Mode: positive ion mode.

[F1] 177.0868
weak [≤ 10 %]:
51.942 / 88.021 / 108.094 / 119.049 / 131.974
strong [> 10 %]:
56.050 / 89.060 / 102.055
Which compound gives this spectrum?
[M+H]+ of C6H12N2O4; best candidate, uncertain: Ethylenediaminediacetic acid, O=C(O)CNCCNCC(=O)O. Confidence 0.70. Retention 1.8 min.
Structure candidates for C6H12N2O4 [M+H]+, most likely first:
  Ethylenediaminediacetic acid, O=C(O)CNCCNCC(=O)O, p=0.70
  2-[2-aminoethyl(carboxymethyl)amino]acetic acid, NCCN(CC(=O)O)CC(=O)O, p=0.11
  other, p=0.19
Peak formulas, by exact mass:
  56.050 = C3H6N+
  89.060 = C4H9O2+ (C2H4N2O2 lost)
  102.055 = C4H8NO2+ (C2H5NO2 lost)

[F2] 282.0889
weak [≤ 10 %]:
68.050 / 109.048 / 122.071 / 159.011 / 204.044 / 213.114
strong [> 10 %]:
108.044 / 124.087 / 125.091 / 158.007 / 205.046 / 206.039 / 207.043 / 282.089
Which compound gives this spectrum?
By mass alone: 124.087 C6H10N3+, 122.071 C6H8N3+, 108.044 C6H6NO+, 68.050 C4H6N+. No formula scored well. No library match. Retention 2.4 min.

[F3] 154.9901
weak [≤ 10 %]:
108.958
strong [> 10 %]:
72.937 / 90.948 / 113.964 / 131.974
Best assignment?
Likely inorganic or metal-containing ion. Confidence 0.80. Retention 1.5 min.

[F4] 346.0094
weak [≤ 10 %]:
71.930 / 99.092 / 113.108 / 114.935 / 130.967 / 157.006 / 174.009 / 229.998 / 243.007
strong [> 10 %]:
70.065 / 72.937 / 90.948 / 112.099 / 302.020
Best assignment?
Losses from the precursor: CO2 to 302.020. By mass alone: 70.065 C4H8N+. Often a marker: 70.065 (proline immonium); isomers are possible. No formula scored well. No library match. Retention 2.1 min.

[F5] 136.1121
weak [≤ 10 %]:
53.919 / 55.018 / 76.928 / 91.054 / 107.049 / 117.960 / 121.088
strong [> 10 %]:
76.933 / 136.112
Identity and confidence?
Best ion formula, uncertain: C9H14N+. Retention 2.1 min.

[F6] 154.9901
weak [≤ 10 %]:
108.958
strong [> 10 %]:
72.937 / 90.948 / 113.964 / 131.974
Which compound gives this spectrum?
Likely inorganic or metal-containing ion. Confidence 0.80. Retention 2.0 min.

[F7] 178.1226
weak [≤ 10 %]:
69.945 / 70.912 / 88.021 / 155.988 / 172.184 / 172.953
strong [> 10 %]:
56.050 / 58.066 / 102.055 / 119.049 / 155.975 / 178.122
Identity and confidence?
The ion is C11H16NO+. Retention 2.0 min.

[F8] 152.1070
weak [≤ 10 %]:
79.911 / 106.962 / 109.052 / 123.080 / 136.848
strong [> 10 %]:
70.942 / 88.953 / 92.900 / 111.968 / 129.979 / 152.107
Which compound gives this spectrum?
Likely inorganic or metal-containing ion. Confidence 0.80. Retention 1.5 min.

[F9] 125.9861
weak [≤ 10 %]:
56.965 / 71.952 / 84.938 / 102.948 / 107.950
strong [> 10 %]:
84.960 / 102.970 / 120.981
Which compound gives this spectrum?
Probably not a sample metabolite as such: calcium adduct ion, CaC3H4NO2+. Confidence 0.65. Retention 1.8 min.

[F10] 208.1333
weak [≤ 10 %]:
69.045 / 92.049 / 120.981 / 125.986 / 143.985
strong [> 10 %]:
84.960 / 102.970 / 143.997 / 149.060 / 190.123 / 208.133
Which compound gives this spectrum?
The ion is C12H18NO2+. This scan alone may not settle the call. Confidence 0.95. Retention 2.2 min.
Peak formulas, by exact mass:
  92.049 = C6H6N+
  149.060 = C9H9O2+ (C3H9N lost)
  190.123 = C12H16NO+ (H2O lost)
  208.133 = C12H18NO2+ (precursor)

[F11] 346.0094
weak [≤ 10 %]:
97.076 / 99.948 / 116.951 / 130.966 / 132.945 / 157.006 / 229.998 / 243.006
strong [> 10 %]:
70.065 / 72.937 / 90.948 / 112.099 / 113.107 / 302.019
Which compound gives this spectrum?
Probably not a sample metabolite as such: iron adduct ion, FeC10H14N2O8+. Confidence 0.67. Retention 1.6 min.

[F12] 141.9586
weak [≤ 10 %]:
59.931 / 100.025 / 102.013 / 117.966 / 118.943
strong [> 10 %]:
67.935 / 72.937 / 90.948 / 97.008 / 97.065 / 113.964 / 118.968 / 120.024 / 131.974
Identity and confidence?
Likely inorganic or metal-containing ion. Confidence 0.80. Retention 2.2 min.

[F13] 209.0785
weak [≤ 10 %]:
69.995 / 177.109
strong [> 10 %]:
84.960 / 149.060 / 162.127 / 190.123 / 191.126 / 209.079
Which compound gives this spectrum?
Best ion formula, uncertain: C9H14NaO4+. This ion alone may not settle the call. Retention 2.4 min.

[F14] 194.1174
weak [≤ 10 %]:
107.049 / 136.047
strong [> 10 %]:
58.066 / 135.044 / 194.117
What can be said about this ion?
[M]+ of C11H16NO2; a weak lead is (4-carboxyphenyl)methyl-trimethylazanium, C[N+](C)(C)Cc1ccc(C(=O)O)cc1 or something close to it. Confidence 0.52. Retention 1.6 min.
Structure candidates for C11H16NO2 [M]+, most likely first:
  (4-carboxyphenyl)methyl-trimethylazanium, C[N+](C)(C)Cc1ccc(C(=O)O)cc1, p=0.40
  (3-carboxyphenyl)methyl-trimethylazanium, C[N+](C)(C)Cc1cccc(C(=O)O)c1, p=0.06
  other, p=0.54
Peak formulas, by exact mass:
  58.066 = C3H8N+
  135.044 = C8H7O2+ (C3H9N lost)
  194.117 = C11H16NO2+ (precursor)

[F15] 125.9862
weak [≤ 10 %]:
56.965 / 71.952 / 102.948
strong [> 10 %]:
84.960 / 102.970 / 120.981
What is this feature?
Probably not a sample metabolite as such: calcium adduct ion, CaC3H4NO2+. Confidence 0.65. Retention 2.3 min.

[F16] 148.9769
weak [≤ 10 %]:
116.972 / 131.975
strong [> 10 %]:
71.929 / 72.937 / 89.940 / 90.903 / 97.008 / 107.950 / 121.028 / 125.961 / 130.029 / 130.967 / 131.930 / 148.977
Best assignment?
Likely inorganic or metal-containing ion. Confidence 0.80. Retention 1.6 min.

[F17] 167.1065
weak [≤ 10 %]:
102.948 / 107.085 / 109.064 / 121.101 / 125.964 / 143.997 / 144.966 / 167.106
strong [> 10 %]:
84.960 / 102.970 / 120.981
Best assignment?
Best ion formula, uncertain: C10H15O2+. This spectrum alone may not be enough to confirm it. Some main peaks are unassigned, so the spectrum may be mixed. Retention 2.3 min.

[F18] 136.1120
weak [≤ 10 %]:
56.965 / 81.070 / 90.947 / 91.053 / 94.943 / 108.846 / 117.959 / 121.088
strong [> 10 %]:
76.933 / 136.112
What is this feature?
The ion is C9H14N+. Retention 1.6 min.

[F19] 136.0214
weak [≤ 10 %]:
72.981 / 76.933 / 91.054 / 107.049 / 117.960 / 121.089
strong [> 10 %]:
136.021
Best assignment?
Best ion formula, uncertain: C7H6NS+. This scan alone may not settle the call. Retention 2.0 min.

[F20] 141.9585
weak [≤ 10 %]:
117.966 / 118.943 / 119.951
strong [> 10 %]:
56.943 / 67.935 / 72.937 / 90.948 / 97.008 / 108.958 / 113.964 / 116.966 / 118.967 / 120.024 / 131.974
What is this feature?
Likely inorganic or metal-containing ion. Confidence 0.80. Retention 1.7 min.

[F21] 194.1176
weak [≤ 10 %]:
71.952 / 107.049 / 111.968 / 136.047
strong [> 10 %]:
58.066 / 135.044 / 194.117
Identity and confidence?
[M]+ of C11H16NO2; a weak lead is (4-carboxyphenyl)methyl-trimethylazanium, C[N+](C)(C)Cc1ccc(C(=O)O)cc1 or something close to it. Confidence 0.52. Retention 2.1 min.
Structure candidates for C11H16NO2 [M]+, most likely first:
  (4-carboxyphenyl)methyl-trimethylazanium, C[N+](C)(C)Cc1ccc(C(=O)O)cc1, p=0.40
  (3-carboxyphenyl)methyl-trimethylazanium, C[N+](C)(C)Cc1cccc(C(=O)O)c1, p=0.06
  other, p=0.54
Peak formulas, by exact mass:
  58.066 = C3H8N+
  107.049 = C7H7O+ (C4H9NO lost)
  135.044 = C8H7O2+ (C3H9N lost)
  194.117 = C11H16NO2+ (precursor)

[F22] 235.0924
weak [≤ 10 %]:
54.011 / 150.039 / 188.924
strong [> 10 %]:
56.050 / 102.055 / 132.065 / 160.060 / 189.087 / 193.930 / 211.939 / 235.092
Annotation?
[M+H]+ of C8H14N2O6, probably Ethylenediaminetriacetic acid, O=C(O)CNCCN(CC(=O)O)CC(=O)O. Confidence 0.73. Retention 2.0 min.
Structure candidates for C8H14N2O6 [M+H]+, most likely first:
  Ethylenediaminetriacetic acid, O=C(O)CNCCN(CC(=O)O)CC(=O)O, p=0.73
  other, p=0.27
Peak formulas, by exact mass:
  56.050 = C3H6N+
  102.055 = C4H8NO2+ from *CCNCC(=O)O
  132.065 = C5H10NO3+
  150.039 = C4H8NO5+ (C4H7NO lost)
  160.060 = C6H10NO4+ from *CCN(CC(=O)O)CC(=O)O
  189.087 = C7H13N2O4+ (CH2O2 lost)
  235.092 = C8H15N2O6+ (precursor)

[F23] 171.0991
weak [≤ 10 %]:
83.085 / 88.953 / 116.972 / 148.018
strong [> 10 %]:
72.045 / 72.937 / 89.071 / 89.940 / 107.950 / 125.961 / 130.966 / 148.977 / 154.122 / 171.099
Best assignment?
No formula scored well. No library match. Retention 1.6 min.

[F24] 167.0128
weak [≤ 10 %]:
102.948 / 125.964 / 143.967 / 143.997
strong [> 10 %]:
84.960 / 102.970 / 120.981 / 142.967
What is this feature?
Likely inorganic or metal-containing ion. Confidence 0.80. Retention 1.9 min.

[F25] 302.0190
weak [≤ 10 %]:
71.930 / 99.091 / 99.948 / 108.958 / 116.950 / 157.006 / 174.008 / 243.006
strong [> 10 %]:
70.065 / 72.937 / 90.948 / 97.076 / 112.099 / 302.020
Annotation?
By mass alone: 97.076 C5H9N2+, 70.065 C4H8N+. Often a marker: 70.065 (proline immonium); isomers are possible. No formula scored well. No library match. Retention 1.6 min.

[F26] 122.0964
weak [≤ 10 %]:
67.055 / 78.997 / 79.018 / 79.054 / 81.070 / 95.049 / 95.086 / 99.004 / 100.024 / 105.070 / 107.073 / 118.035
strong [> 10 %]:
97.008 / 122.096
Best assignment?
The ion is C8H12N+. Retention 2.1 min.

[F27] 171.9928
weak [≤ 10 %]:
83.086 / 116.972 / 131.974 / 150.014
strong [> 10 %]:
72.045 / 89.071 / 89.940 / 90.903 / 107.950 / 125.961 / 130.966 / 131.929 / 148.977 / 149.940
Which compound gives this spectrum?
Likely inorganic or metal-containing ion. Confidence 0.80. Retention 1.9 min.

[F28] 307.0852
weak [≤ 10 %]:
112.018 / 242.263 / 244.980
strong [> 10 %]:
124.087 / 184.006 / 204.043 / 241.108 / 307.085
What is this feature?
[M+H]+ of C13H14N4O3S; best candidate, uncertain: Cc1cc(C)nc(NS(=O)(=O)c2ccc(NC=O)cc2)n1. Confidence 0.67. Retention 2.4 min.
Structure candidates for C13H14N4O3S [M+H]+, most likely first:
  Cc1cc(C)nc(NS(=O)(=O)c2ccc(NC=O)cc2)n1, p=0.67
  other, p=0.33
Peak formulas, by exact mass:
  124.087 = C6H10N3+
  184.006 = C7H6NO3S+
  204.043 = C6H10N3O3S+
  241.108 = C13H13N4O+ (H2O2S lost)
  307.085 = C13H15N4O3S+ (precursor)

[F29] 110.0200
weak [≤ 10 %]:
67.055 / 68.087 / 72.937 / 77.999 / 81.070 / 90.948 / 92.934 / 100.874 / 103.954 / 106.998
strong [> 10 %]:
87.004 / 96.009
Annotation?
Probably not a sample metabolite as such: magnesium adduct ion, MgC2H4N3O+. This scan alone may not settle the call. Confidence 0.90. Retention 2.0 min.

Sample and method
Organism: Homo sapiens
Instrument: Q Exactive
Sample: method: C18 positive mode Q Exactive; material: blood plasma; sampling clock time: 11:15; time: Visit1; extract: methanol-water (4:1); clinical group: sleep deprivation
Data set: ONR Primary - Human-Plasma
Tags: GNPS, metabolomics, sleep, humans
